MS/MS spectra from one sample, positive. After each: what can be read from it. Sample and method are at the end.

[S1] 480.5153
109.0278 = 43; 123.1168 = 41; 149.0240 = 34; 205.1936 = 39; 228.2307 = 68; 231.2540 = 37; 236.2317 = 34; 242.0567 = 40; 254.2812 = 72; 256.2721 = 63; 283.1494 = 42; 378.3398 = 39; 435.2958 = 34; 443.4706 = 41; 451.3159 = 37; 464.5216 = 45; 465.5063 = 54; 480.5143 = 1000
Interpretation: Best ion formula, uncertain: C32H66NO+. A better scan would help confirm this. Elutes at 578 s.

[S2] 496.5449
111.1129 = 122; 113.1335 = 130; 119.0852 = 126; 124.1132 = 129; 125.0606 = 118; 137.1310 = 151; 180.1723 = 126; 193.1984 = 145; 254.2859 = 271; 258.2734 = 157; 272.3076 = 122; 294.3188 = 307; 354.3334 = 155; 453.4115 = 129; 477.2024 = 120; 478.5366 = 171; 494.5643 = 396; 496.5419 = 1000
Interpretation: Best ion formula, uncertain: C33H70NO+. A better scan would help confirm this. Some main peaks are unassigned, so the spectrum may be mixed. Elutes at 581 s.

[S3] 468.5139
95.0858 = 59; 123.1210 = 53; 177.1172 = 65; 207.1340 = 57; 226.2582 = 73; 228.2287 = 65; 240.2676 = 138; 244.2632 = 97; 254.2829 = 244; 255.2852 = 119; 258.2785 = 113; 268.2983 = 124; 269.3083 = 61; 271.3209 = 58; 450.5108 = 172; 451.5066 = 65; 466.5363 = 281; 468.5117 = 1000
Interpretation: Best ion formula, uncertain: C31H66NO+. Elutes at 594 s.

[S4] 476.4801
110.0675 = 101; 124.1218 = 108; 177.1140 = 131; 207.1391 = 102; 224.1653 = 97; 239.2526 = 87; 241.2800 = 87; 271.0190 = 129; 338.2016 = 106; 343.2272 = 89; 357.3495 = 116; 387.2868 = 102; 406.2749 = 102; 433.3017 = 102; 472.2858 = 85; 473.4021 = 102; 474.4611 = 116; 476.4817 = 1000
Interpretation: Best ion formula, uncertain: C30H63NNaO+. Another ion of the same compound would help confirm this. Elutes at 728 s.

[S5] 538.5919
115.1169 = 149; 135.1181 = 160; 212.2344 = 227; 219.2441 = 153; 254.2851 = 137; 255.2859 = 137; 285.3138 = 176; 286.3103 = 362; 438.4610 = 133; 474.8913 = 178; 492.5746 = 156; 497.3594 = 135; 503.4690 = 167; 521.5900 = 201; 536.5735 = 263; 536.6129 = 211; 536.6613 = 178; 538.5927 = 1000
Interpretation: Best ion formula, uncertain: C36H76NO+. Some main peaks are unassigned, so the spectrum may be mixed. Elutes at 555 s.

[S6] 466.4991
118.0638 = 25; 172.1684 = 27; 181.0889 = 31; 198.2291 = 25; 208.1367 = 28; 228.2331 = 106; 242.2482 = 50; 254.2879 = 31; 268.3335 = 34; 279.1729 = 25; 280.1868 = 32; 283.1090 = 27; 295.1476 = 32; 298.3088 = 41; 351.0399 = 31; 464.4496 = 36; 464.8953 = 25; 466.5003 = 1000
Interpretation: Best ion formula, uncertain: C31H64NO+. A better scan would help confirm this. Elutes at 756 s.

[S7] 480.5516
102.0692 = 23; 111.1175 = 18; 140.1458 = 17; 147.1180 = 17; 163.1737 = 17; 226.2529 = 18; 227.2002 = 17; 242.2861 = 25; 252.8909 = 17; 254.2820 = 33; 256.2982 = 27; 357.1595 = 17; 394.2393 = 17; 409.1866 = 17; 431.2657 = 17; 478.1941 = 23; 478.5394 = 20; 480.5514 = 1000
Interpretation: Best ion formula, uncertain: C33H70N+. A better scan would help confirm this. Elutes at 644 s.

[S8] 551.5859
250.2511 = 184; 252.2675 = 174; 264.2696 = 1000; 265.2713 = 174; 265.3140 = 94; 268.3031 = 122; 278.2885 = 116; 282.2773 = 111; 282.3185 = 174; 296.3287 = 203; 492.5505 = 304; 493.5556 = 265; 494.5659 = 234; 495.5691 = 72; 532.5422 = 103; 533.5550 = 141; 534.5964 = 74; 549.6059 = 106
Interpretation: Ranked ion formulas (unconfirmed): C36H75N2O+, score 0.25. Elutes at 698 s.

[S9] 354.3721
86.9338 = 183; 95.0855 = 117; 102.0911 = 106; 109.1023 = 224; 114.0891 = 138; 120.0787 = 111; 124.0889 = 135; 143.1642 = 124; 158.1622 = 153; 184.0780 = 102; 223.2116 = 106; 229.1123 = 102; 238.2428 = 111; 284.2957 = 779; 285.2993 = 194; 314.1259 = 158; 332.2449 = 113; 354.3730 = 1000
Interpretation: Likely amylamine-C18:0, CCCCCCCCCCCCCCCCCC(=O)NCCCCC or a close isomer (C23H47NO, [M+H]+). Elutes at 565 s.

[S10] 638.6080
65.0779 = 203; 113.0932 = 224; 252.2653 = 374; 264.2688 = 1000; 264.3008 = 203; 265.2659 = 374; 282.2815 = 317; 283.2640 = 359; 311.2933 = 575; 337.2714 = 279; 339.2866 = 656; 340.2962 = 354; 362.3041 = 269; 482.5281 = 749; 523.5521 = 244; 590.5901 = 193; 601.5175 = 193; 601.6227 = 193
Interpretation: Best ion formula, uncertain: C40H80NO4+. Elutes at 699 s.

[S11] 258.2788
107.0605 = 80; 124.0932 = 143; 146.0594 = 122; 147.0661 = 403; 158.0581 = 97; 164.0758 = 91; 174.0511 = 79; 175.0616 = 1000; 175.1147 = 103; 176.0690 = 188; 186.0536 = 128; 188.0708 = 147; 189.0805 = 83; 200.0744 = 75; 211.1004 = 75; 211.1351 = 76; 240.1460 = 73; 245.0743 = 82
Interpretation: Best ion formula, uncertain: C16H36NO+. Some main peaks are unassigned, so the spectrum may be mixed. Elutes at 758 s.

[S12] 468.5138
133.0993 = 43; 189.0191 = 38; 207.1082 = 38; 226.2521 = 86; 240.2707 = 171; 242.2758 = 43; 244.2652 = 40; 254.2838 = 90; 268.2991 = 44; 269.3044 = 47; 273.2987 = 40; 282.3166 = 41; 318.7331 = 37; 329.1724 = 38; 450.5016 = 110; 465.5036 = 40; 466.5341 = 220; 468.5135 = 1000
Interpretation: Best ion formula, uncertain: C31H66NO+. A better scan would help confirm this. Elutes at 595 s.

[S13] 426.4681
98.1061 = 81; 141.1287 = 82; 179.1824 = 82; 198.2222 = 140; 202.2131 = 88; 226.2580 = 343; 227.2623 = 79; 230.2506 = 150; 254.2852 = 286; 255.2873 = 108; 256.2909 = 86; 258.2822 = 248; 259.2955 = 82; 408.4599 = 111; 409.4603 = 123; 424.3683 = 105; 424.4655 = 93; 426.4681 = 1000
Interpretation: Best ion formula, uncertain: C28H60NO+. A better scan would help confirm this. Elutes at 646 s.

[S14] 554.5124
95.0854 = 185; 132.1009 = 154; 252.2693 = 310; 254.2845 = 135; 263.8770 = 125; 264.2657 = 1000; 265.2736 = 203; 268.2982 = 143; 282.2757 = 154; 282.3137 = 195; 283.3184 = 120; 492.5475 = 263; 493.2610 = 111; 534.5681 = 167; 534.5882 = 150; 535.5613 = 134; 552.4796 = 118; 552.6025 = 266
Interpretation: Ion formula C34H68NO4+; adduct and structure open. Some main peaks are unassigned, so the spectrum may be mixed. Elutes at 633 s.

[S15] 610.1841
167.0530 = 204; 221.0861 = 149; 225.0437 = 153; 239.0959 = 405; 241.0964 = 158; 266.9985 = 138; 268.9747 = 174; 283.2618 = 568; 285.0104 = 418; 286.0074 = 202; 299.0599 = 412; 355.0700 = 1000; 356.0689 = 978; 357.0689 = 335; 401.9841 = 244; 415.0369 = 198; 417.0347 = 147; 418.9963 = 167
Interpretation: Reads as siloxane background ion. A better scan would help confirm this. Elutes at 656 s.

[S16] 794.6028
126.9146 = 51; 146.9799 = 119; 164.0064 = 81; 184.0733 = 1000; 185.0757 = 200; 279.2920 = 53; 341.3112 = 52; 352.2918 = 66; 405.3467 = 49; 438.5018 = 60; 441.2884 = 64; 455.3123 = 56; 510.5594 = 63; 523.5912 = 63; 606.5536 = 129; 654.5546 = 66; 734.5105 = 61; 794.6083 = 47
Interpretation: Likely the lipid PC O-38:5 (C46H84NO7P, [M+H]+). Elutes at 571 s.
Peak formulas, by exact mass: 184.0733: C5H15NO4P+; 405.3467: C23H50O3P+; 438.5018: C30H64N+; 455.3123: C22H48O7P+; 510.5594: C34H72NO+; 654.5546: C39H77NO4P+; 794.6083: precursor

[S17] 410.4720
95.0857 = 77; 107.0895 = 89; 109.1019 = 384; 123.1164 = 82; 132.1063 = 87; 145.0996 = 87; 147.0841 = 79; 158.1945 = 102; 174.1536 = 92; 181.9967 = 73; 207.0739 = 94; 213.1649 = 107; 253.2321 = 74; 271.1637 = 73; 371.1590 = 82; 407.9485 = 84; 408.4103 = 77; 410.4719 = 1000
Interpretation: Best ion formula, uncertain: C28H60N+. Elutes at 545 s.

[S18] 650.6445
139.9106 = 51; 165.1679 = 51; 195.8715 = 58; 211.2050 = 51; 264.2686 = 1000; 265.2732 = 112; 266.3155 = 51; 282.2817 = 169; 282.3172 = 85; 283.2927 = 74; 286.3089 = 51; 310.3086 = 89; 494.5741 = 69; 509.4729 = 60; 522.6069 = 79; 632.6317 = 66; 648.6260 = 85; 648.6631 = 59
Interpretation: Ion C42H84NO3+, likely [M+H]+ of C42H83NO3; structure open. Elutes at 714 s.
Peak formulas, by exact mass: 211.2050: C14H27O+; 264.2686: C18H34N+; 286.3089: C18H40NO+; 310.3086: C20H40NO+; 632.6317: C42H82NO2+

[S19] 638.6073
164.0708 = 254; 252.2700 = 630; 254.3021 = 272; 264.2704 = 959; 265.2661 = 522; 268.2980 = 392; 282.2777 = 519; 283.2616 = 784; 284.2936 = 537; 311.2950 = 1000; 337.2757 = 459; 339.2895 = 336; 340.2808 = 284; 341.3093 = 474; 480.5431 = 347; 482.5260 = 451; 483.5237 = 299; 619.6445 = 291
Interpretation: Best ion formula, uncertain: C40H80NO4+. Elutes at 711 s.

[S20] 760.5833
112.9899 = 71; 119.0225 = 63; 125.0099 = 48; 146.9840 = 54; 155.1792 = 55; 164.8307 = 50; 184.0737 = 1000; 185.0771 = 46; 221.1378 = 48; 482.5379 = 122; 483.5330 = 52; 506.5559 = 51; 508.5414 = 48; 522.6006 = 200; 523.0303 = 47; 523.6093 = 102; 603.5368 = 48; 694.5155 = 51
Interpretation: Likely the lipid PC 34:1 (C42H82NO8P, [M+H]+). Elutes at 780 s.
Peak formulas, by exact mass: 146.9840: C4H4O4P+; 155.1792: C11H23+; 184.0737: C5H15NO4P+; 508.5414: C34H70NO+; 603.5368: C39H71O4+; 694.5155: C40H73NO6P+

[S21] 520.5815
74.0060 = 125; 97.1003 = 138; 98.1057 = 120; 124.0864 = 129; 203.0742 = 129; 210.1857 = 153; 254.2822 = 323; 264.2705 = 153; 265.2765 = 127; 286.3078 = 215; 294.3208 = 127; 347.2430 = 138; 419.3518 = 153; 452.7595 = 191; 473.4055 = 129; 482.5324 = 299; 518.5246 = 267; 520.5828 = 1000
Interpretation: Best ion formula, uncertain: C36H74N+. Another ion of the same compound would help confirm this. Some main peaks are unassigned, so the spectrum may be mixed. Elutes at 717 s.

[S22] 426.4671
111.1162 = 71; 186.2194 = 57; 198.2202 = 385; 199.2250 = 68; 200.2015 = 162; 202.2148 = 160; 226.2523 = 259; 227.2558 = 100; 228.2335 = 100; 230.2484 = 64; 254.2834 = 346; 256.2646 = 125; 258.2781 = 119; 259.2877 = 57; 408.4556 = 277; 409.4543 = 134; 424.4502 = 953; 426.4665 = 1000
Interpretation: Ion C28H60NO+, likely [M+H]+ of C28H59NO; structure open. Elutes at 658 s.
Peak formulas, by exact mass: 111.1162: C8H15+; 198.2202: C13H28N+; 200.2015: C12H26NO+; 226.2523: C15H32N+; 230.2484: C14H32NO+; 254.2834: C17H36N+; 256.2646: C16H34NO+; 258.2781: C16H36NO+; 408.4556: C28H58N+; 426.4665: precursor
Possible structures for C28H59NO [M+H]+ (probability): CCCCCCCCCCCCCCCC[NH+]([O-])CCCCCCCCCCCC (in silico), p=5%; N,N-di(tetradecyl)hydroxylamine, CCCCCCCCCCCCCCN(O)CCCCCCCCCCCCCC, p=4%; 1-(dodecylamino)hexadecan-2-ol, CCCCCCCCCCCCCCC(O)CNCCCCCCCCCCCC, p=4%; CCCCCCCCCCCCCCCCCCCCCCCCCCCC[NH2+][O-] (in silico), p=3%; none of these, p=84%

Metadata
Species named by the depositors: Pseudomonas aeruginosa group
MS platform: maXis
Health: cystic fibrosis
Material: sputum culture in artificial CF medium
Setting: pH 7
Project: WinCF pH Experiments
